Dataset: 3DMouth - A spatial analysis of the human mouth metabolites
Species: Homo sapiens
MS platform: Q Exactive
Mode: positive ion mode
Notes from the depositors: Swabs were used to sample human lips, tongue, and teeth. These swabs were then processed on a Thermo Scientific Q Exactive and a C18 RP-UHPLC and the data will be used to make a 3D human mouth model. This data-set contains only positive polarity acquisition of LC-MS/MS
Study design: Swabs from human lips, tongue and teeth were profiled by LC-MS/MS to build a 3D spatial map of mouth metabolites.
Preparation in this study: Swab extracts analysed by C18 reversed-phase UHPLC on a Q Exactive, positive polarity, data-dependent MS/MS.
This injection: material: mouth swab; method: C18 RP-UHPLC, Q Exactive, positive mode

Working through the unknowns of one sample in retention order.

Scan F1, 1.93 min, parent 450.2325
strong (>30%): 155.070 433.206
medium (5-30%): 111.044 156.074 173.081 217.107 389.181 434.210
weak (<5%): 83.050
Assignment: Mass differences fit NH3 to 433.206. Fragments: 433.206 C20H33O10+, 389.181 C18H29O9+, 217.107 C10H17O5+. Likely 1,4,7,14,17,20-hexaoxacyclohexacosane-8,13,21,26-tetrone, O=C1CCCCC(=O)OCCOCCOC(=O)CCCCC(=O)OCCOCCO1 (C20H32O10, [M+NH4]+). Estimated probability 0.74.
Candidates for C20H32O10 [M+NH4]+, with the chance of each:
- 1,4,7,14,17,20-hexaoxacyclohexacosane-8,13,21,26-tetrone, O=C1CCCCC(=O)OCCOCCOC(=O)CCCCC(=O)OCCOCCO1, p=0.74
- something else, p=0.26

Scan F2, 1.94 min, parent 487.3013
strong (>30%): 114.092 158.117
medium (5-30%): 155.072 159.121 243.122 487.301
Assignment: Ranked ion formulas (unconfirmed): C24H43N2O8+, score 0.39. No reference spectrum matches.

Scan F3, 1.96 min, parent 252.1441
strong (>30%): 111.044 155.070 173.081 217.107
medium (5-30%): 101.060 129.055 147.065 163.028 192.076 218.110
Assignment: Mass differences fit H2O + NH3 to 217.107. Peaks explained: 217.107 C10H17O5+, 129.055 C6H9O3+, 111.044 C6H7O2+, 101.060 C5H9O2+. Tentatively 6-[2-(2-hydroxyethoxy)ethoxy]-6-oxohexanoic acid, O=C(O)CCCCC(=O)OCCOCCO or a related isomer (C10H18O6, [M+NH4]+). Estimated probability 0.52.
Candidates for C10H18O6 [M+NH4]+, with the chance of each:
- 6-[2-(2-hydroxyethoxy)ethoxy]-6-oxohexanoic acid, O=C(O)CCCCC(=O)OCCOCCO, p=0.41
- bis(2-hydroxyethyl) hexanedioate, O=C(CCCCC(=O)OCCO)OCCO, p=0.22
- bis(2-hydroxyethyl) 3-methylpentanedioate, CC(CC(=O)OCCO)CC(=O)OCCO, p=0.04
- something else, p=0.33

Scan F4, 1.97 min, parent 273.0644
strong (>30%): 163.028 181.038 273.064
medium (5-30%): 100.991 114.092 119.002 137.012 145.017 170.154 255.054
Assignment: Ranked ion formulas (unconfirmed): C9H13N4O4S+, score 0.10. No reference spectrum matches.

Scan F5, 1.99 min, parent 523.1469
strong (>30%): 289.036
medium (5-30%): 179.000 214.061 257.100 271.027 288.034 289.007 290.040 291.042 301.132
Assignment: Ranked ion formulas (unconfirmed): C23H28N2O10P+, score 0.12. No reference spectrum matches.

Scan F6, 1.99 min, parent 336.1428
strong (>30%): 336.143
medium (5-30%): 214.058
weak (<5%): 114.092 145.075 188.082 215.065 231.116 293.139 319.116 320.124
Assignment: Mass differences fit NH3 to 319.116. Ion C16H19N5NaO2+, likely [M+Na]+ of C16H19N5O2; structure open. Estimated probability 0.88.

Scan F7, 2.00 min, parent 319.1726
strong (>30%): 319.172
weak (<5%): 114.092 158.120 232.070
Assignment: Ion formula C13H28NaO7+; adduct and structure open. This ion alone may not settle the call.

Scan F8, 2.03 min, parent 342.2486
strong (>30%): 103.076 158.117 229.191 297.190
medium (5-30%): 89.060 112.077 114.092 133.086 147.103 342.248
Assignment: Mass differences fit C2H7N to 297.190. Ion formula probably C15H36NO7+. This scan alone may not settle the call. Estimated probability 0.70.
